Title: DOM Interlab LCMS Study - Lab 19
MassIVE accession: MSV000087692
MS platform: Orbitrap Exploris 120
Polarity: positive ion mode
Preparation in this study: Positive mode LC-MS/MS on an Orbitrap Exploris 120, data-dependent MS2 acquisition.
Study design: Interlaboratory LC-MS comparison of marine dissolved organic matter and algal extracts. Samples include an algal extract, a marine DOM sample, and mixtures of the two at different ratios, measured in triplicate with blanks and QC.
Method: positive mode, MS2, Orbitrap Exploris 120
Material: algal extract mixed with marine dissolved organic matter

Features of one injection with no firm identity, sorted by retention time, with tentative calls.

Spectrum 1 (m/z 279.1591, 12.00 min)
(57.0699,0.04) <C4H9+>, (69.0699,0.06) <C5H9+>, (71.0855,0.07) <C5H11+>, (81.0699,0.04), (83.0856,0.04), (95.0855,0.07) <C7H11+ (C9H12O4 lost)>, (107.0855,0.05) <C8H11+ (C8H12O4 lost)>, (109.0648,0.03), (109.1011,0.10) <C8H13+ (C8H10O4 lost)>, (111.0804,0.03), (121.1011,0.07), (123.0804,0.08), (123.1167,0.04) <C9H15+ (C7H8O4 lost)>, (125.0960,0.04) <C8H13O+ (C8H10O3 lost)>, (135.1169,0.04), (137.0960,0.10), (139.1117,0.04), (149.0233,1.00) <C8H5O3+ (C8H18O lost)>, (149.1323,0.04), (163.1116,0.05) <C11H15O+ (C5H8O3 lost)>, (167.0338,0.04) <C8H7O4+ (C8H16 lost)>, (173.1324,0.04), (202.0777,0.26), (203.1431,0.03), (219.0568,0.04), (221.1148,0.14), (279.1567,0.34) <C16H23O4+ (precursor)>
Assignment: C16H23O4+; most likely C16H22O4 as [M+H]+. No structure assigned. Class: Benzene and substituted derivatives.
Chance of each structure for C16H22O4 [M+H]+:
  Dibutyl phthalate, CCCCOC(=O)c1ccccc1C(=O)OCCCC, p=30%
  MEHP, CCCCC(CC)COC(=O)c1ccccc1C(=O)O, p=12%
  Diisobutyl phthalate, CC(C)COC(=O)c1ccccc1C(=O)OCC(C)C, p=5%
  Octyl hydrogen phthalate, CCCCCCCCOC(=O)c1ccccc1C(=O)O, p=3%
  other, p=50%

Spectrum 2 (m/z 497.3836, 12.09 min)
(55.0542,0.11) <C4H7+>, (57.0699,0.22) <C4H9+>, (67.0543,0.10) <C5H7+>, (69.0699,0.08) <C5H9+>, (71.0855,0.25) <C5H11+>, (79.0543,0.04) <C6H7+>, (81.0699,0.17) <C6H9+>, (83.0855,0.24) <C6H11+>, (85.1012,0.15) <C6H13+>, (93.0698,0.04) <C7H9+>, (95.0855,0.22) <C7H11+>, (97.0647,0.03) <C6H9O+>, (97.1012,0.50) <C7H13+>, (107.0855,0.17) <C8H11+>, (109.1011,0.14) <C8H13+>, (123.0416,0.07), (123.0804,0.04), (123.1168,0.07) <C9H15+>, (125.0961,0.66) <C8H13O+>, (135.0804,0.12) <C9H11O+>, (153.0910,0.11) <C9H13O2+>, (157.1223,0.06) <C9H17O2+>, (171.1016,0.04) <C9H15O3+>, (185.1173,0.05) <C10H17O3+>, (202.0777,0.13), (203.1278,0.36) <C10H19O4+>, (239.2369,0.06) <C16H31O+>, (497.3837,1.00) <C29H53O6+ (precursor)>
Assignment: Tentative composition C29H53O6+.

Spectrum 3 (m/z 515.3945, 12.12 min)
(69.0447,0.25), (69.0699,0.21) <C5H9+>, (81.0699,0.16) <C6H9+>, (83.0855,0.20) <C6H11+>, (95.0855,0.32) <C7H11+>, (97.0648,0.33) <C6H9O+>, (97.1012,0.23) <C7H13+>, (99.0440,0.21) <C5H7O2+>, (107.0854,0.17) <C8H11+>, (109.1012,0.37) <C8H13+>, (113.0597,0.17) <C6H9O2+>, (121.1012,0.16), (123.0416,1.00), (123.0804,0.32), (123.1168,0.17) <C9H15+>, (125.0961,0.41) <C8H13O+>, (137.0572,0.34), (179.0678,0.14), (181.0835,0.40), (195.0990,0.23), (197.0785,0.36), (202.0777,0.39), (237.1097,0.24), (253.1046,0.14), (255.1204,0.34), (259.1540,0.23) <C13H23O5+>, (313.2738,0.59) <C19H37O3+>, (497.3834,0.28) <C29H53O6+ (H2O lost)>
Assignment: Tentative composition C29H55O7+. This ion alone may not settle the call.
